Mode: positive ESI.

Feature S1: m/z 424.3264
pk 57.0339 100 = C3H5O+, pk 59.0496 26 = C3H7O+, pk 81.0700 6 = C6H9+, pk 99.0804 23 = C6H11O+, pk 101.0962 5 = C6H13O+, pk 115.0753 12 = C6H11O2+, pk 117.0909 7 = C6H13O2+, pk 157.1222 42 = C9H17O2+, pk 175.1327 3, pk 215.1646 3
Call: Tentatively C=CCOCC(C)OCC(C)OCC(C)OCC(C)OCC(C)OCC(C)O (C21H42O7, [M+NH4]+). Likely class: Organooxygen compounds. Retention time: 5.2 min.
Candidates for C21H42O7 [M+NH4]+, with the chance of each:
C=CCOCC(C)OCC(C)OCC(C)OCC(C)OCC(C)OCC(C)O, p=0.61
C=CCOC(C)COC(C)COC(C)COC(C)COC(C)COC(C)CO (in silico), p=0.03
something else, p=0.36

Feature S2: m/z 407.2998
pk 57.0339 100 = C3H5O+, pk 59.0496 28 = C3H7O+, pk 81.0699 5 = C6H9+, pk 97.0646 3, pk 99.0803 16 = C6H11O+, pk 115.0753 13 = C6H11O2+, pk 117.0910 4 = C6H13O2+, pk 157.1222 23 = C9H17O2+
Call: Tentatively C=CCOCC(C)OCC(C)OCC(C)OCC(C)OCC(C)OCC(C)O (C21H42O7, [M+H]+). Likely class: Organooxygen compounds. Retention time: 5.2 min.
Candidates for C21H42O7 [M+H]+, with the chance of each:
C=CCOCC(C)OCC(C)OCC(C)OCC(C)OCC(C)OCC(C)O, p=0.55
something else, p=0.45

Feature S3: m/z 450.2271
pk 58.9420 4, pk 146.0598 100 = C9H8NO+, pk 186.1451 5, pk 277.1412 5, pk 432.2185 7, pk 450.2270 9 = precursor
Call: Tentative composition C27H32NO5+. Retention time: 5.2 min.
Candidates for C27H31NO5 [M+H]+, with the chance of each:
COc1ccc(C(=O)Nc2ccc(C(=O)O)c(CCO)c2)cc1C12CC3CC(CC(C3)C1)C2, p=0.14
something else, p=0.86

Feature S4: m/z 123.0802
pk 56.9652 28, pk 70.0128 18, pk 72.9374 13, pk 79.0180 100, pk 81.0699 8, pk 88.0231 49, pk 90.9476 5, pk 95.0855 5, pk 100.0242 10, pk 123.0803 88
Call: C8H11O+; most likely C8H10O as [M+H]+. No structure assigned. Retention time: 5.2 min.

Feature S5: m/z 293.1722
pk 81.0698 24 = C6H9+, pk 95.0855 16 = C7H11+, pk 97.0646 10 = C6H9O+, pk 105.0694 9 = C8H9+, pk 109.0648 9 = C7H9O+, pk 109.1012 13 = C8H13+, pk 235.0930 12 = C11H16NaO4+ loss of C4H10, pk 247.1691 14, pk 275.2005 15, pk 293.1721 100 = precursor
Call: C15H26NaO4+; most likely C15H26O4 as [M+Na]+. No structure assigned. This scan alone may not settle the call. Retention time: 5.2 min.

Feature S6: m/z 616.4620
pk 57.0339 7 = C3H5O+, pk 59.0495 100 = C3H7O+, pk 60.0529 2, pk 115.0753 4 = C6H11O2+, pk 117.0908 35 = C6H13O2+, pk 175.1328 12 = C9H19O3+, pk 233.1746 5 = C12H25O4+
Call: [M+NH4]+ of C30H62O11, probably PPG (10), CC(O)COC(C)COC(C)COC(C)COC(C)COC(C)COC(C)COC(C)COC(C)COC(C)CO. Likely class: Organooxygen compounds. Retention time: 5.2 min.
Candidates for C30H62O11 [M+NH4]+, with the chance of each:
PPG (10), CC(O)COC(C)COC(C)COC(C)COC(C)COC(C)COC(C)COC(C)COC(C)COC(C)CO, p=0.81
CC(O)COC(C)COC(C)COC(C)COC(C)COCC(C)OCC(C)OCC(C)OCC(C)OCC(C)O, p=0.06
something else, p=0.13

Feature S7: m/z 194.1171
pk 58.0655 20 = C3H8N+, pk 64.9776 3, pk 84.9596 3, pk 107.0489 4 = C7H7O+ loss of C4H9NO, pk 135.0439 64 = C8H7O2+ loss of C3H9N, pk 136.0466 3, pk 153.0544 2, pk 171.0328 2, pk 189.0424 2, pk 194.1173 100 = precursor
Call: Tentatively (4-carboxyphenyl)methyl-trimethylazanium, C[N+](C)(C)Cc1ccc(C(=O)O)cc1 (C11H16NO2, [M]+). Retention time: 5.3 min.
Candidates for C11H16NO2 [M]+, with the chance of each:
(4-carboxyphenyl)methyl-trimethylazanium, C[N+](C)(C)Cc1ccc(C(=O)O)cc1, p=0.56
(3-carboxyphenyl)methyl-trimethylazanium, C[N+](C)(C)Cc1cccc(C(=O)O)c1, p=0.06
something else, p=0.38

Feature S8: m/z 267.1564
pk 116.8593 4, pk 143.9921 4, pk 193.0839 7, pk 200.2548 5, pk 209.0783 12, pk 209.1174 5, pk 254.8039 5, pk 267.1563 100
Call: Tentative composition C13H24NaO4+. Retention time: 5.4 min.

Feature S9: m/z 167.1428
pk 55.0547 16 = C4H7+, pk 69.0701 30 = C5H9+ loss of C6H10O, pk 81.0700 18 = C6H9+ loss of C5H10O, pk 83.0856 31 = C6H11+ loss of C5H8O, pk 84.9597 100, pk 93.0698 26 = C7H9+ loss of C4H10O, pk 102.9701 21, pk 107.0854 20 = C8H11+ loss of C3H8O, pk 149.1323 57 = C11H17+ loss of H2O, pk 167.1426 64 = precursor
Call: The ion is C11H19O+. Retention time: 5.4 min.

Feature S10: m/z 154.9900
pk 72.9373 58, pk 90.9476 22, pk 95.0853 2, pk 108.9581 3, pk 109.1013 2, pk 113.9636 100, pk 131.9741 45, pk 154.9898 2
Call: Reads as inorganic or metal-containing ion. Retention time: 5.4 min.

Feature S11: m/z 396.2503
pk 98.0959 9 = C6H12N+, pk 123.0409 11, pk 123.8577 7, pk 209.0775 12, pk 224.2373 100 = C15H30N+, pk 225.2393 9, pk 242.2476 51 = C15H32NO+, pk 322.2135 13 = C15H33NO4P+ loss of C3H6O2, pk 378.2410 27 = C18H37NO5P+ loss of H2O, pk 396.2504 12 = precursor
Call: C18H39NO6P+; most likely C18H38NO6P as [M+H]+. No structure assigned. Retention time: 5.4 min.

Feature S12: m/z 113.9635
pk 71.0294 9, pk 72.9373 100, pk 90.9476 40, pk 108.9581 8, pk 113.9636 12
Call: Probably not a sample metabolite as such: iron adduct ion, FeC2H4NO+. Retention time: 5.4 min.

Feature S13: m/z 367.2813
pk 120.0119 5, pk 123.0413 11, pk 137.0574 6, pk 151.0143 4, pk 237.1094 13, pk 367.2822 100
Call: Tentative composition C20H40NaO4+. Retention time: 5.5 min.

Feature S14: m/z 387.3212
pk 70.0654 30 = C4H8N+, pk 81.0700 3, pk 95.0856 5 = C7H11+, pk 115.0865 100 = C5H11N2O+, pk 116.0705 11 = C5H10NO2+, pk 121.1012 4, pk 148.0601 3, pk 221.1896 5, pk 351.2999 8 = C21H39N2O2+ loss of 2 H2O, pk 369.3120 8 = C21H41N2O3+ loss of H2O
Call: [M+H]+ of C21H42N2O4; a weak lead is 3-hydroxyhexadecanoyl ornithine, CCCCCCCCCCCCCC(O)CC(=O)NC(CCCN)C(=O)O or something close to it. Likely class: Carboxylic acids and derivatives. Retention time: 5.5 min.
Candidates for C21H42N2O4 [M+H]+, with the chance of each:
3-hydroxyhexadecanoyl ornithine, CCCCCCCCCCCCCC(O)CC(=O)NC(CCCN)C(=O)O, p=0.56
something else, p=0.44

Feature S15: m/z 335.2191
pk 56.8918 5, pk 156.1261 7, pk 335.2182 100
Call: Tentative composition C18H32NaO4+. This scan alone may not settle the call. Retention time: 5.7 min.

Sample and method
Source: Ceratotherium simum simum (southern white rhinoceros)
Instrument: Q Exactive
Latitude and longitude as deposited: 32.88 N, 117.23 W
Method: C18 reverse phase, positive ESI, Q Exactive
Sex: female
Material: feces
Setting: zoo
Health: healthy
Extract: methanol-water (1:1)
Project: SD Zoo - Rhino fecal samples 2019
